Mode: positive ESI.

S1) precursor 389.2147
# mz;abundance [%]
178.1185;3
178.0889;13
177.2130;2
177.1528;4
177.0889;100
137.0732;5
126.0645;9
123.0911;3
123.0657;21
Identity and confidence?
C15H29N6O6+; most likely C15H28N6O6 as [M+H]+. No structure assigned. This scan alone may not settle the call. RT 2.9 min.
Annotated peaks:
- m/z 177.0889 C7H9N6+
Structure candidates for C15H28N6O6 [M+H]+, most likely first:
- COCN(COC)c1nc(N(COC)COC)nc(N2COC(C)OC2)n1 0.07
- COCN(CC=O)c1nc(N(COC)COC)nc(N(COC)COC)n1 0.05
- something else 0.88

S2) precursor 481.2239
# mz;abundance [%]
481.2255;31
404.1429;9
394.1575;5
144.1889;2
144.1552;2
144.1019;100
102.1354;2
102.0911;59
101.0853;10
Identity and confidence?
C29H29N4O3+; most likely C29H28N4O3 as [M+H]+. No structure assigned. RT 2.7 min.
Annotated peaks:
- m/z 102.0911 C5H12NO+
- m/z 144.1019 C7H14NO2+
- m/z 481.2255 C29H29N4O3+ (precursor)
Structure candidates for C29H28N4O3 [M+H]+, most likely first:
- N,N-Dimethylstaurosporine, COC1C(N(C)C)CC2OC1(C)n1c3ccccc3c3c4c(c5c6ccccc6n2c5c31)C(=O)NC4 0.47
- CCNC1CC2OC(C)(C1OC)n1c3ccccc3c3c4c(c5c6ccccc6n2c5c31)C(=O)NC4 0.08
- something else 0.45

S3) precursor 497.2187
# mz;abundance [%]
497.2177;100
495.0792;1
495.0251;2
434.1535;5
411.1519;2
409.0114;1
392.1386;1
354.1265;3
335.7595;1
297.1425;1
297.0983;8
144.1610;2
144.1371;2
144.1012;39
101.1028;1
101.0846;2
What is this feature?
C29H29N4O4+; most likely C29H28N4O4 as [M+H]+. No structure assigned. This scan alone may not settle the call. RT 2.7 min.
Annotated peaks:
- m/z 144.1012 C7H14NO2+
- m/z 144.1371 C8H18NO+
- m/z 297.0983 C15H13N4O3+
- m/z 354.1265 C27H16N+
- m/z 497.2177 C29H29N4O4+ (precursor)
Structure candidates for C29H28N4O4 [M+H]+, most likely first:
- 4'-N-methyl-5'-hydroxystaurosporine, COC1C(N(C)C)C(O)C2OC1(C)n1c3ccccc3c3c4c(c5c6ccccc6n2c5c31)C(=O)NC4 0.14
- COC1C(N(C)C)CC2OC1(C)n1c3ccccc3c3c4c(c5c6ccccc6n2c5c31)C(=O)NC4O (in silico) 0.08
- COC1C(N(C)C)CC2OC1(C)n1c3ccccc3c3c4c(c5c6cc(O)ccc6n2c5c31)C(=O)NC4 0.04
- something else 0.74

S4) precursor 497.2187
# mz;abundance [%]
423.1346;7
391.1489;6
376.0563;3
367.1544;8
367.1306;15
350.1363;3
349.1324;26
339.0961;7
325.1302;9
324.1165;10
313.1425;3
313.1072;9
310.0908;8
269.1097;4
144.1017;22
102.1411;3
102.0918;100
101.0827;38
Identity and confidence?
C29H29N4O4+; most likely C29H28N4O4 as [M+H]+. No structure assigned. Class: Indoles and derivatives. This scan alone may not settle the call. RT 2.7 min.
Annotated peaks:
- m/z 102.0918 C5H12NO+
- m/z 144.1017 C7H14NO2+
- m/z 313.1072 C19H13N4O+
- m/z 325.1302 C17H17N4O3+
- m/z 349.1324 C24H17N2O+
- m/z 367.1306 C25H19O3+
- m/z 367.1544 C23H19N4O+
- m/z 423.1346 C26H19N2O4+ (C3H10N2 lost)
Structure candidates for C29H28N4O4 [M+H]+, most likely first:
- 4'-N-methyl-5'-hydroxystaurosporine, COC1C(N(C)C)C(O)C2OC1(C)n1c3ccccc3c3c4c(c5c6ccccc6n2c5c31)C(=O)NC4 0.12
- COC1C(N(C)C)CC2OC1(C)n1c3ccccc3c3c4c(c5c6ccccc6n2c5c31)C(=O)NC4O (in silico) 0.03
- something else 0.85

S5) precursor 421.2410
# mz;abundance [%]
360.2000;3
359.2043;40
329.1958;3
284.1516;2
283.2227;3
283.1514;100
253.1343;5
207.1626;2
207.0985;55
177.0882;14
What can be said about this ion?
Likely COCOCN(COC)c1nc(N(COC)COC)nc(N(COC)COC)n1 (C16H32N6O7, [M+H]+). Class: Organonitrogen compounds. RT 2.9 min.
Annotated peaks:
- m/z 177.0882 C7H9N6+
- m/z 359.2043 C14H27N6O5+ (C2H6O2 lost)
Structure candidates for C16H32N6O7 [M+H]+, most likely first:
- COCOCN(COC)c1nc(N(COC)COC)nc(N(COC)COC)n1 0.74
- something else 0.26

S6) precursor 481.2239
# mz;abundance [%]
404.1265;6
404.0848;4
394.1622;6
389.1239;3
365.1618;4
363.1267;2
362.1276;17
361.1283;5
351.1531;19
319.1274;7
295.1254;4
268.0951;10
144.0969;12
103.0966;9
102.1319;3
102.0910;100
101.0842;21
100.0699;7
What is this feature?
Best ion formula, uncertain: C29H29N4O3+. Class: Indoles and derivatives. RT 2.7 min.
Annotated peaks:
- m/z 102.0910 C5H12NO+
- m/z 361.1283 C20H17N4O3+
- m/z 362.1276 C24H16N3O+
Structure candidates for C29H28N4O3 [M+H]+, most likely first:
- N,N-Dimethylstaurosporine, COC1C(N(C)C)CC2OC1(C)n1c3ccccc3c3c4c(c5c6ccccc6n2c5c31)C(=O)NC4 0.43
- something else 0.57

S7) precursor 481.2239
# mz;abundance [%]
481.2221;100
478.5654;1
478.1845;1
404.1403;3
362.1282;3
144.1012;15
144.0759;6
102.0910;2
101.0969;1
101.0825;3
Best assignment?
C29H29N4O3+; most likely C29H28N4O3 as [M+H]+. No structure assigned. Class: Indoles and derivatives. RT 2.7 min.
Annotated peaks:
- m/z 101.0969 C6H13O+
- m/z 102.0910 C5H12NO+
- m/z 144.0759 C5H10N3O2+
- m/z 144.1012 C7H14NO2+
- m/z 362.1282 C24H16N3O+
- m/z 404.1403 C26H18N3O2+ (C3H11NO lost)
- m/z 481.2221 C29H29N4O3+ (precursor)
Structure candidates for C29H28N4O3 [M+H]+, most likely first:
- N,N-Dimethylstaurosporine, COC1C(N(C)C)CC2OC1(C)n1c3ccccc3c3c4c(c5c6ccccc6n2c5c31)C(=O)NC4 0.52
- something else 0.48

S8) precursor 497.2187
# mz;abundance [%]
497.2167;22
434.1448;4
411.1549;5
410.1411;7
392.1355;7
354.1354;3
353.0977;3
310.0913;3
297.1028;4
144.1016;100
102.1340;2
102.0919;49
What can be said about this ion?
C29H29N4O4+; most likely C29H28N4O4 as [M+H]+. No structure assigned. Class: Indoles and derivatives. RT 2.7 min.
Annotated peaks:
- m/z 102.0919 C5H12NO+
- m/z 144.1016 C7H14NO2+
- m/z 297.1028 C20H13N2O+
- m/z 497.2167 C29H29N4O4+ (precursor)
Structure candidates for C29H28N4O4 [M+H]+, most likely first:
- 4'-N-methyl-5'-hydroxystaurosporine, COC1C(N(C)C)C(O)C2OC1(C)n1c3ccccc3c3c4c(c5c6ccccc6n2c5c31)C(=O)NC4 0.13
- COC1C(N(C)C)CC2OC1(C)n1c3ccccc3c3c4c(c5c6ccccc6n2c5c31)C(=O)NC4O (in silico) 0.03
- something else 0.84

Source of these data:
Organism: Salinispora arenicola
Mass spectrometer: 6520 Quadrupole Time-of-Flight LC/MS
Study design: Twenty-one Salinispora strains were grown in A1 medium in triplicate and extracted with ethyl acetate after 7 and 12 days of culture. The study profiles chemical diversity (chemotyping) across species and strains, with medium blanks as controls.
Time: day 7
Medium: A1 medium
Strain: CNH_643
Setting: isolation site: Sea of Cortez
Extract: ethyl acetate
Data set: Salinispora chemotyping project
Tags: salinispora
